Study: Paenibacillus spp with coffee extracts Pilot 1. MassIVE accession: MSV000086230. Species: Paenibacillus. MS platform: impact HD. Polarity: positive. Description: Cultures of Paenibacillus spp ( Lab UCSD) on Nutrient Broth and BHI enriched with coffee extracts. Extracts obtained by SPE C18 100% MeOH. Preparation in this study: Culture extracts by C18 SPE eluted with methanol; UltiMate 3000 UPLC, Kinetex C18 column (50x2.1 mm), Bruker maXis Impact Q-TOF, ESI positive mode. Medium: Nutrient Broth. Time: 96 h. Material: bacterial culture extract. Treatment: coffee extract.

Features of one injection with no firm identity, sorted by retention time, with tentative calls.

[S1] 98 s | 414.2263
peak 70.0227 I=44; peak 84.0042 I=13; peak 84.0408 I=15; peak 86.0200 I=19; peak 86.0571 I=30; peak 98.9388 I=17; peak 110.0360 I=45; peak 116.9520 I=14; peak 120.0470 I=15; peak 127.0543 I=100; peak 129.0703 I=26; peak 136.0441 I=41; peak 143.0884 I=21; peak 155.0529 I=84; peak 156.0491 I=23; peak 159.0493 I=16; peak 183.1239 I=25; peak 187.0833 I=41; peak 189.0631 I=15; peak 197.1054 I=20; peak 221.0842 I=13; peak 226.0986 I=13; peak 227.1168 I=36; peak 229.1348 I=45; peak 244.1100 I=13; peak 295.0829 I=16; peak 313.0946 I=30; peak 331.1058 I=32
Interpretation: Fragments with one fitting formula: 127.0543 C10H7+.

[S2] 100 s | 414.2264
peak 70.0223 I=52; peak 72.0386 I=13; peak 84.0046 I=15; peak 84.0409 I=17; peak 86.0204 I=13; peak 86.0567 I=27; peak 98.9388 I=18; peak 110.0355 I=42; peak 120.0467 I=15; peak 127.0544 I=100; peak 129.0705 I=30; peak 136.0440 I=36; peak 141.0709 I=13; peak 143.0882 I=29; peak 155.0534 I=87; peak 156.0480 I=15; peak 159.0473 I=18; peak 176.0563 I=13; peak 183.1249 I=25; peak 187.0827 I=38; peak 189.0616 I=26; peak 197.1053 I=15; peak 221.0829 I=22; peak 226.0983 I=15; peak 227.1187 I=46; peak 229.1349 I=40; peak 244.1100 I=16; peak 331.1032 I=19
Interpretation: Fragments with one fitting formula: 127.0544 C10H7+.

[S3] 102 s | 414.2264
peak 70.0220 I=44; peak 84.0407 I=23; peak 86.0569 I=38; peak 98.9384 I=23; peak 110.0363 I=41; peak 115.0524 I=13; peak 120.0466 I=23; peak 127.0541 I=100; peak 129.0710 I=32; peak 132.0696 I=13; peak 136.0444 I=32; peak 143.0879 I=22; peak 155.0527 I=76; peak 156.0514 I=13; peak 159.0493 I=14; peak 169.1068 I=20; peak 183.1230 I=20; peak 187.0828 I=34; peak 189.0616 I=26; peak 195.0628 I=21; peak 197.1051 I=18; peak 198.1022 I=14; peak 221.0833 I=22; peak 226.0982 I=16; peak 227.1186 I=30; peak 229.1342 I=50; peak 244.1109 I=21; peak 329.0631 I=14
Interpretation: Fragments with one fitting formula: 127.0541 C10H7+.

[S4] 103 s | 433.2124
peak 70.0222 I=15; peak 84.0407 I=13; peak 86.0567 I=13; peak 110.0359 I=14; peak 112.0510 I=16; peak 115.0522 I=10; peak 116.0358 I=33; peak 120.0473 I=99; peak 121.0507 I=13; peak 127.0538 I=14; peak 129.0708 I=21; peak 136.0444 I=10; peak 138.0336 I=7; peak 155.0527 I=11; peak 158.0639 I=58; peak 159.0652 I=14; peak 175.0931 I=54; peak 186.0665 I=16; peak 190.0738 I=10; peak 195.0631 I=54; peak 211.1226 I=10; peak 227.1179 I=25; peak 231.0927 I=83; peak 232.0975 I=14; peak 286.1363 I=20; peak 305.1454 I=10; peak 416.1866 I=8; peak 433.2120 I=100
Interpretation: Candidate ion formulas, none certain: C18H33N4O6S+ (score 0.18, explains 72%). Fragments with one fitting formula: 127.0538 C10H7+.

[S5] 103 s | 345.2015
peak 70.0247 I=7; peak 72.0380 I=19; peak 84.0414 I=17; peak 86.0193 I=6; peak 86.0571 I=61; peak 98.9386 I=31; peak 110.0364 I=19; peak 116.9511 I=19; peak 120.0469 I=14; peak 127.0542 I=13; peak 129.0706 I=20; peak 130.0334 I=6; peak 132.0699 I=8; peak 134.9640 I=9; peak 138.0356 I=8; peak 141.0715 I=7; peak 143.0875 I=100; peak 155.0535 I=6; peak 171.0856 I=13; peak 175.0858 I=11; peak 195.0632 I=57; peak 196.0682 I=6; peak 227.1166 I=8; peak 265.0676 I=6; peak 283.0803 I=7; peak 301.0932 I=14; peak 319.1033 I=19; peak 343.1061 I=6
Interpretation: Fragments with one fitting formula: 127.0542 C10H7+.

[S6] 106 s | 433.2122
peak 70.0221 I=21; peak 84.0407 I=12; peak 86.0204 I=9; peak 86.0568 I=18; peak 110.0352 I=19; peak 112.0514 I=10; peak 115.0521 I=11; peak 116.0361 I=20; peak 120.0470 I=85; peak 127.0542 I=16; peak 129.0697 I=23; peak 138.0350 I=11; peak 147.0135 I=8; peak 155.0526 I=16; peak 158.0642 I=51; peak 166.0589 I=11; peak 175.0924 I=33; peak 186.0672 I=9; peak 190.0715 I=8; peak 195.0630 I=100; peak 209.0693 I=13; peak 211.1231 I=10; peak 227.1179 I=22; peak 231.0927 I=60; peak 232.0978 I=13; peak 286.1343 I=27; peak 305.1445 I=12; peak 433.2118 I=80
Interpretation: Fragments with one fitting formula: 127.0542 C10H7+.

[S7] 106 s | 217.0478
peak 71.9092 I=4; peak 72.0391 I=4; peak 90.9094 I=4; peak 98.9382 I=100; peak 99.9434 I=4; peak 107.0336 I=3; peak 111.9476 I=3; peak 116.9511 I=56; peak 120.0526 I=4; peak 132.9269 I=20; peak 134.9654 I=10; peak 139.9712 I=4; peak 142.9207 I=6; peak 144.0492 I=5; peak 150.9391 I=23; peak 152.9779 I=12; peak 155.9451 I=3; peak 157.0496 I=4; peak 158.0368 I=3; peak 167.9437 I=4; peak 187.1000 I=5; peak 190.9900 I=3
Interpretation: Likely inorganic or metal-containing ion. Confidence 0.80.

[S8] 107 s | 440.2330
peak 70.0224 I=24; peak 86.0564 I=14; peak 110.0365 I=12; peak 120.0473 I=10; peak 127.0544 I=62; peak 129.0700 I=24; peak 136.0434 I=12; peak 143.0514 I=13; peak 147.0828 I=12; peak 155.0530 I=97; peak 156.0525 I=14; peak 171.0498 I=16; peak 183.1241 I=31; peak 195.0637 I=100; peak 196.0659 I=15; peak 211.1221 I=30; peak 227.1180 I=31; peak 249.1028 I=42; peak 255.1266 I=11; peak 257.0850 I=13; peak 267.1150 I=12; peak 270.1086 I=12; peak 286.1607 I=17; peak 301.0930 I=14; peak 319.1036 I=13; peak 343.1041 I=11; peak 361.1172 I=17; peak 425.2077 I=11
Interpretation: Fragments with one fitting formula: 127.0544 C10H7+.

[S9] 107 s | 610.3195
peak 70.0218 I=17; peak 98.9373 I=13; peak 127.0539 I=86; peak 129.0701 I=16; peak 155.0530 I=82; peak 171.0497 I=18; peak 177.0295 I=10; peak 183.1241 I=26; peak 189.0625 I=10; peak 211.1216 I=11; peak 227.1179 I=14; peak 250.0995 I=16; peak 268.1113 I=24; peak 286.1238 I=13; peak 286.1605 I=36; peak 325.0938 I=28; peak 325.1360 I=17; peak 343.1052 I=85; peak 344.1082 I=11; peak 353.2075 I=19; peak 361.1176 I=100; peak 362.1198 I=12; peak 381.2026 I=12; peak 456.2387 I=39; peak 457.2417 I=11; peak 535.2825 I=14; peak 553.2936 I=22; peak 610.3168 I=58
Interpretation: Fragments with one fitting formula: 127.0539 C10H7+.

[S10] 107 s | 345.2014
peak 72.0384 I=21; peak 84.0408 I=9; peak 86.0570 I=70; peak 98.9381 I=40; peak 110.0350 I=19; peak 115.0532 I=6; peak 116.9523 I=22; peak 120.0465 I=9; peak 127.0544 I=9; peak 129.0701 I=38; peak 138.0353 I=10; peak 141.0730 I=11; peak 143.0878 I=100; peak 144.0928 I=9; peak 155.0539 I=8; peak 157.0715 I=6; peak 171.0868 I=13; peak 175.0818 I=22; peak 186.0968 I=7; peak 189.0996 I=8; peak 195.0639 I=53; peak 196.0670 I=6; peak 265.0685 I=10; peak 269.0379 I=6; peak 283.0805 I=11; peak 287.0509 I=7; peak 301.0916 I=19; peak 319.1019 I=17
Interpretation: Fragments with one fitting formula: 171.0868 C6H11N4O2+, 127.0544 C10H7+.

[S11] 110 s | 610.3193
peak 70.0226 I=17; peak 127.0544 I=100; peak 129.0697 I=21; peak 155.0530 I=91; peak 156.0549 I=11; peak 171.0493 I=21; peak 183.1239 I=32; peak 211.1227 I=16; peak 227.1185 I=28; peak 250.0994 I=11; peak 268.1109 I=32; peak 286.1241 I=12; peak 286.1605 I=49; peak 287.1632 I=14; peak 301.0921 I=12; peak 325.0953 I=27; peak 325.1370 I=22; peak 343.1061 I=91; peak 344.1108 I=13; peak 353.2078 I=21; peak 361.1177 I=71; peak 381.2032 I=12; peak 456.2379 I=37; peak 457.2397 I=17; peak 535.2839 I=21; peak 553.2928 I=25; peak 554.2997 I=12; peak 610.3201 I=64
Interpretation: Losses from the precursor: C2H5NO2 to 535.2839. Fragments with one fitting formula: 127.0544 C10H7+.

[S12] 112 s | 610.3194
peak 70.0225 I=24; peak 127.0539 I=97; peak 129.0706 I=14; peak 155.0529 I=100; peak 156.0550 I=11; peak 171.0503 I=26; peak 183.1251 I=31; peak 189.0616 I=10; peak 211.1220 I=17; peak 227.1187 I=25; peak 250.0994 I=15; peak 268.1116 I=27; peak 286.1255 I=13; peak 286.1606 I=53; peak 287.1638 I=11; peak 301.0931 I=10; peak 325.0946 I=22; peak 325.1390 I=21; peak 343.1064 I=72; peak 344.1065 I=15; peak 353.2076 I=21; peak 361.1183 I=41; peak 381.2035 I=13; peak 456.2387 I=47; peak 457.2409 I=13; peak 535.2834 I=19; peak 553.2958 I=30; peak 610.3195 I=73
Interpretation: Fragments with one fitting formula: 127.0539 C10H7+.

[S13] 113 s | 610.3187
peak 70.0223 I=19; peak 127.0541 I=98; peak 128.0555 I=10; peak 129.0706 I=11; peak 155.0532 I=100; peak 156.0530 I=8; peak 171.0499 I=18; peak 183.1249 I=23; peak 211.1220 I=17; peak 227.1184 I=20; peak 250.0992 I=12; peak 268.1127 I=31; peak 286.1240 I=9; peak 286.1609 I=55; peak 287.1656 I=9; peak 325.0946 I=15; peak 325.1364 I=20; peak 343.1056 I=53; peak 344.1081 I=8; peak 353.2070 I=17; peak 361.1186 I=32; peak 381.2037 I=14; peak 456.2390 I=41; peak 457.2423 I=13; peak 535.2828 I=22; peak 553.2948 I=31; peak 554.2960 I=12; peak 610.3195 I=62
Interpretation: Fragments with one fitting formula: 127.0541 C10H7+.

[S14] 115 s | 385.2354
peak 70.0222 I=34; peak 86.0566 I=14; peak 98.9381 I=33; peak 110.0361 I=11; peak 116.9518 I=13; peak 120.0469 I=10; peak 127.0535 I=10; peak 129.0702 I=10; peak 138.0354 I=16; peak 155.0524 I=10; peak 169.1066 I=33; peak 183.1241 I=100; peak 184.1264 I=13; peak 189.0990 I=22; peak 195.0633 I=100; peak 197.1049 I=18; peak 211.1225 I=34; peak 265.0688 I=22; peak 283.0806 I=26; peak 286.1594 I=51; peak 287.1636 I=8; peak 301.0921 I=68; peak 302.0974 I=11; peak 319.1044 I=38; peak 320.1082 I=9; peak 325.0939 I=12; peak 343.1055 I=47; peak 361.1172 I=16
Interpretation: Fragments with one fitting formula: 127.0535 C10H7+.

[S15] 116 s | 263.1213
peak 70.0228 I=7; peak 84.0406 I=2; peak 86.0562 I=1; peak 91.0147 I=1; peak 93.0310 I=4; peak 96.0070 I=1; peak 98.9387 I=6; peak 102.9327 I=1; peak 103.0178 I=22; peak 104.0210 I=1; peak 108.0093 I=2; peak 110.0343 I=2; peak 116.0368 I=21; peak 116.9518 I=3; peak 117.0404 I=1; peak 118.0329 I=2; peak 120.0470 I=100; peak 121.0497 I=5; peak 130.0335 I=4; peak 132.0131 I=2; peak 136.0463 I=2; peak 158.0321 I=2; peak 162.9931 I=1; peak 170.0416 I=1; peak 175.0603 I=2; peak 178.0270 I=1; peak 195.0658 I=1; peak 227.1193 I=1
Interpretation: Candidate ion formulas, none certain: C14H19N2OS+ (score 0.25, explains 44%).

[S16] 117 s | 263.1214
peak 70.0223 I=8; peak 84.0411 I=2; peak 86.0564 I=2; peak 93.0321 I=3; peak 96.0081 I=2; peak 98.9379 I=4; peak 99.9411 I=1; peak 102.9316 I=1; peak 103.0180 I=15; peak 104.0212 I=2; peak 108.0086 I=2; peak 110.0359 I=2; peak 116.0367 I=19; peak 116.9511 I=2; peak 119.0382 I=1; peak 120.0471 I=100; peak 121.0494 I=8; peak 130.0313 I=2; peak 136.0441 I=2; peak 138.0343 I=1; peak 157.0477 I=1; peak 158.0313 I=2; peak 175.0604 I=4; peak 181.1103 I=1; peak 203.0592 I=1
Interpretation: Candidate ion formulas, none certain: C14H19N2OS+ (score 0.24, explains 43%).

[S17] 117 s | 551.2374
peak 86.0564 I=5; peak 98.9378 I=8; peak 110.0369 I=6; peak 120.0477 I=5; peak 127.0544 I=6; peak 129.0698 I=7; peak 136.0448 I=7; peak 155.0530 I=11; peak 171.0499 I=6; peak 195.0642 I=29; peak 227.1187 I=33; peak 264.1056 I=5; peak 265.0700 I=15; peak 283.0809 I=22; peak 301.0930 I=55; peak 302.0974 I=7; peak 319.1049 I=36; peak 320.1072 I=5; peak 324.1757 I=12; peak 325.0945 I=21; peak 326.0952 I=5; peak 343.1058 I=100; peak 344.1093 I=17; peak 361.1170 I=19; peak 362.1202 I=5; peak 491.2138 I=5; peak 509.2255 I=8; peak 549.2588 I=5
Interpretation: Fragments with one fitting formula: 127.0544 C10H7+.

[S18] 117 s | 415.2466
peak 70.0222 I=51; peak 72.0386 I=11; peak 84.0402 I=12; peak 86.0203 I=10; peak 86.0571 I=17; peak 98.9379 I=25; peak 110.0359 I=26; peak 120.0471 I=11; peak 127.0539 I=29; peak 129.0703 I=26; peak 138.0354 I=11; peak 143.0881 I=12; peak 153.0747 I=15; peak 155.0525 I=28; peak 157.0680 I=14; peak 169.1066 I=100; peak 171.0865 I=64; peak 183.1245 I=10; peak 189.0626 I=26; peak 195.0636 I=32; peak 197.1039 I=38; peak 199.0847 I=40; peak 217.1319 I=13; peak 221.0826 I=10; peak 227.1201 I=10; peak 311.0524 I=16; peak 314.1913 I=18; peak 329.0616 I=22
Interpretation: Fragments with one fitting formula: 127.0539 C10H7+.

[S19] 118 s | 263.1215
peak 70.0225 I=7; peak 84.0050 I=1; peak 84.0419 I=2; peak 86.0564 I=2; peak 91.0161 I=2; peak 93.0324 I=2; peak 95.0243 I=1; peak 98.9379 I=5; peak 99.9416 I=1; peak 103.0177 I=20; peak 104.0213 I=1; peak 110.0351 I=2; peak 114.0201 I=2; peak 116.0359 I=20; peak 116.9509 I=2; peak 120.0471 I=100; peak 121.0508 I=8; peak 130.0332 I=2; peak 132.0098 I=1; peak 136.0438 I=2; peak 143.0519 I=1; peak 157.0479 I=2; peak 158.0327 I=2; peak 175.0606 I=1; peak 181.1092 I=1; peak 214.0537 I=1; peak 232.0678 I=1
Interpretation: Candidate ion formulas, none certain: C14H19N2OS+ (score 0.12, explains 37%).
